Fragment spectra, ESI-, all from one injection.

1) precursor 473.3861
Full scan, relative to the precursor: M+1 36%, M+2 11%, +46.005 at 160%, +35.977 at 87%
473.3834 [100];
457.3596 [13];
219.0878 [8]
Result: Best ion formula, uncertain: C27H53O6-. This ion alone may not settle the call. Elutes at 10.2 min.

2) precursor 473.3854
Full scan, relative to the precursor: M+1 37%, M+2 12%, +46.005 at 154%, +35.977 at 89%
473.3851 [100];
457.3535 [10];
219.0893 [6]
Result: Best ion formula, uncertain: C27H53O6-. This ion alone may not settle the call. Elutes at 10.2 min.
Peak assignments: 457.3535 C26H49O6- loss of CH4 | 473.3851 C27H53O6- precursor

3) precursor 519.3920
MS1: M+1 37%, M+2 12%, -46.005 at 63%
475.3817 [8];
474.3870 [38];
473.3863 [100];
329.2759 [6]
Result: Ion formula C28H55O8-; adduct and structure open. This scan alone may not settle the call. Elutes at 10.2 min.
Peak assignments: 473.3863 C27H53O6- loss of CH2O2

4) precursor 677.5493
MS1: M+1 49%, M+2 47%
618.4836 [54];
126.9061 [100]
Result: Reads as inorganic or metal-containing ion. This scan alone may not settle the call. Elutes at 10.2 min.

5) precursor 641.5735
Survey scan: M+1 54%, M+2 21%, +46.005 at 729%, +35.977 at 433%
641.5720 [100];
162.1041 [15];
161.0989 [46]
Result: Ion formula C39H77O6-; adduct and structure open. This scan alone may not settle the call. Elutes at 10.3 min.

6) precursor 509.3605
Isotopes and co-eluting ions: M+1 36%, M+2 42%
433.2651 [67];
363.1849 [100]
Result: Best ion formula, uncertain: C27H54ClO6-. This ion alone may not settle the call. Some main peaks are unassigned, so the spectrum may be mixed. Elutes at 10.3 min.

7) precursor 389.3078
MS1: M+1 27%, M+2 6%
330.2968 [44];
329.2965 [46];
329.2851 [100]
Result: Ion formula C25H41O3-; adduct and structure open. This scan alone may not settle the call. Elutes at 10.3 min.
Peak assignments: 329.2851 C23H37O- loss of C2H4O2
Chance of each structure for C23H38O [M+CH3COO]-: 3-heptadec-7-enylphenol, CCCCCCCCCC=CCCCCCCc1cccc(O)c1 (0.16) | not listed (0.84)

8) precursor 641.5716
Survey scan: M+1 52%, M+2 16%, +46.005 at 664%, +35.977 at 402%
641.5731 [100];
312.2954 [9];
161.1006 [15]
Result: Ion formula C39H77O6-; adduct and structure open. This scan alone may not settle the call. Elutes at 10.3 min.

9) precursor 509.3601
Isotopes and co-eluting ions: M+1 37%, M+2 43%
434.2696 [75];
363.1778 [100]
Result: Best ion formula, uncertain: C27H54ClO6-. This ion alone may not settle the call. Some main peaks are unassigned, so the spectrum may be mixed. Elutes at 10.3 min.

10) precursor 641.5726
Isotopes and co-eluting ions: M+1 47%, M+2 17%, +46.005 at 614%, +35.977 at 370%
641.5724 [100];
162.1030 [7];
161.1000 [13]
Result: Ion formula C39H77O6-; adduct and structure open. This scan alone may not settle the call. Elutes at 10.3 min.

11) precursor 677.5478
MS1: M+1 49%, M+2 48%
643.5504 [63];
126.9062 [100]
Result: Reads as inorganic or metal-containing ion. This scan alone may not settle the call. Elutes at 10.4 min.

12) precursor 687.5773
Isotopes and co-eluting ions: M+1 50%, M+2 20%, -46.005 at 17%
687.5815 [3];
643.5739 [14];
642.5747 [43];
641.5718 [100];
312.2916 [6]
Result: Reads as inorganic or metal-containing ion. Elutes at 10.4 min.

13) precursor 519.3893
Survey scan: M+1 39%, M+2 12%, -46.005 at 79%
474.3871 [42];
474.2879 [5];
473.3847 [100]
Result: Ion formula C28H55O8-; adduct and structure open. This scan alone may not settle the call. Elutes at 10.4 min.
Peak assignments: 473.3847 C27H53O6- loss of CH2O2

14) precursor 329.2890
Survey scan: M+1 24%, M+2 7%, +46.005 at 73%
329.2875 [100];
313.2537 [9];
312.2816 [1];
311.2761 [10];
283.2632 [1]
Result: Best ion formula, uncertain: C20H41OS-. This scan alone may not settle the call. Elutes at 10.5 min.

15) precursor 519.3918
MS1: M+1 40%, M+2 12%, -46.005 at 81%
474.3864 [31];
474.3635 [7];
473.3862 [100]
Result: Ion formula C28H55O8-; adduct and structure open. This scan alone may not settle the call. Elutes at 10.5 min.
Peak assignments: 473.3862 C27H53O6- loss of CH2O2

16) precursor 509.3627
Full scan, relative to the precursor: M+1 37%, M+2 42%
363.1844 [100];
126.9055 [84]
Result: Best ion formula, uncertain: C33H49O4-. This scan alone may not settle the call. Some main peaks are unassigned, so the spectrum may be mixed. Elutes at 10.5 min.

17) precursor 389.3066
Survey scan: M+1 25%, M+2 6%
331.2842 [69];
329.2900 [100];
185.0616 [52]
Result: Ion formula C25H41O3-; adduct and structure open. This scan alone may not settle the call. Some main peaks are unassigned, so the spectrum may be mixed. Elutes at 10.6 min.

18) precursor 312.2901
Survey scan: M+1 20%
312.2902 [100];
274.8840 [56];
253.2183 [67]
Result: Ion formula C19H38NO2-; adduct and structure open. This scan alone may not settle the call. Elutes at 10.6 min.
Peak assignments: 253.2183 C16H29O2- loss of C3H9N | 312.2902 C19H38NO2- precursor

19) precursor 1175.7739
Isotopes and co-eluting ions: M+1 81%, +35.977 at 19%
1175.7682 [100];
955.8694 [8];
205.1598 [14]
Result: Best ion formula, uncertain: C66H112O15P-. This scan alone may not settle the call. Elutes at 10.7 min.
Peak assignments: 205.1598 C14H21O- | 1175.7682 C66H112O15P- precursor

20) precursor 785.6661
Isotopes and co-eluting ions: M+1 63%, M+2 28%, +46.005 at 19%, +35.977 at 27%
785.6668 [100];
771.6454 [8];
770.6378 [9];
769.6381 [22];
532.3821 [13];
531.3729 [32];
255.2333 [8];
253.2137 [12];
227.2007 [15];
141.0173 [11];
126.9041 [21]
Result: Best ion formula, uncertain: C50H89O6-. This scan alone may not settle the call. Elutes at 10.7 min.

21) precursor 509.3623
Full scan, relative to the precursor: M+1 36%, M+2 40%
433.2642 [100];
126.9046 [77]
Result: Ion formula C27H54ClO6-; adduct and structure open. This ion alone may not settle the call. Some main peaks are unassigned, so the spectrum may be mixed. Elutes at 10.7 min.

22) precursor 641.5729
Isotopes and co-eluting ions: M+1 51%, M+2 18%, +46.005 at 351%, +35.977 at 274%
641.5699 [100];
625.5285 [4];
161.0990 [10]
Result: Best ion formula, uncertain: C39H77O6-. This scan alone may not settle the call. Elutes at 10.7 min.

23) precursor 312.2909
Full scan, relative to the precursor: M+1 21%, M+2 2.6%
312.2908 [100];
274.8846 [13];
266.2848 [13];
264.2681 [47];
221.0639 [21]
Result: Ion formula C19H38NO2-; adduct and structure open. This scan alone may not settle the call. Elutes at 10.7 min.

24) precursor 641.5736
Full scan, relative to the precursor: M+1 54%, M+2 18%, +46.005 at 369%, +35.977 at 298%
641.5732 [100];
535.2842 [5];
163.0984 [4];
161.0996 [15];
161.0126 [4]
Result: Best ion formula, uncertain: C39H77O6-. This scan alone may not settle the call. Elutes at 10.8 min.

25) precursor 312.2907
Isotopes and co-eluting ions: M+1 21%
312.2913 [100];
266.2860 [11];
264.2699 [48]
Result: Ion formula C19H38NO2-; adduct and structure open. Elutes at 10.8 min.
Peak assignments: 264.2699 C18H34N- loss of CH4O2 | 266.2860 C18H36N- loss of CH2O2 | 312.2913 C19H38NO2- precursor

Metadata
Instrument: Bruker timsTOF
Run type: blank
Title: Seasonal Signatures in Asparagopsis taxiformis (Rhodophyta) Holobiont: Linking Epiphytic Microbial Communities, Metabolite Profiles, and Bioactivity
